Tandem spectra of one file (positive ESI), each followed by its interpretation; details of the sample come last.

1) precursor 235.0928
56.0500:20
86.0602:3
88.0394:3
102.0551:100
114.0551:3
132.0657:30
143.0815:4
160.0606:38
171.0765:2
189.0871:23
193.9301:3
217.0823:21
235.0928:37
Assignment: [M+H]+ of C8H14N2O6, probably Ethylenediaminetriacetic acid, O=C(O)CNCCN(CC(=O)O)CC(=O)O. Class: Carboxylic acids and derivatives. Confidence 0.71. RT = 1.0 min.
Peaks:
  m/z 235.0928 C8H15N2O6+ (precursor)
  m/z 217.0823 C8H13N2O5+
  m/z 189.0871 C7H13N2O4+
  m/z 160.0606 C6H10NO4+ from *CCN(CC(=O)O)CC(=O)O
  m/z 132.0657 C5H10NO3+
  m/z 102.0551 C4H8NO2+ from *CCNCC(=O)O
  m/z 56.0500 C3H6N+
Candidates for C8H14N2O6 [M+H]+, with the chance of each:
  Ethylenediaminetriacetic acid, O=C(O)CNCCN(CC(=O)O)CC(=O)O 0.71
  none of these 0.29

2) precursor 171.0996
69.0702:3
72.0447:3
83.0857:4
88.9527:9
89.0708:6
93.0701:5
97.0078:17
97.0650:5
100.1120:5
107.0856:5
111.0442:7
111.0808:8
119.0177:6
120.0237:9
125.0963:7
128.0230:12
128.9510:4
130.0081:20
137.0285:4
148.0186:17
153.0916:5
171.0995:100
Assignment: No confident formula. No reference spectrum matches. RT = 1.0 min

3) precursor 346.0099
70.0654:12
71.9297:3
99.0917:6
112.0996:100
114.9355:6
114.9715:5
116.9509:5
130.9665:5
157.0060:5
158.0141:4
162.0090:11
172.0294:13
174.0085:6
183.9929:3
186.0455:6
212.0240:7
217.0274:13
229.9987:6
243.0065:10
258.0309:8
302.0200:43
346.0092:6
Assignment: Reads as iron adduct ion (FeC10H14N2O8+). This scan alone may not settle the call. Confidence 0.70. RT = 1.0 min

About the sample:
Sample origin: Mus musculus
Acquired on: Q Exactive
Study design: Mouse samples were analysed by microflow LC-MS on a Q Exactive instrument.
Preparation in this study: Microflow LC on a Q Exactive.
Sample: method: microflow LC, Q Exactive
Study: 07192021 samples QE data
Keywords: mouse
MassIVE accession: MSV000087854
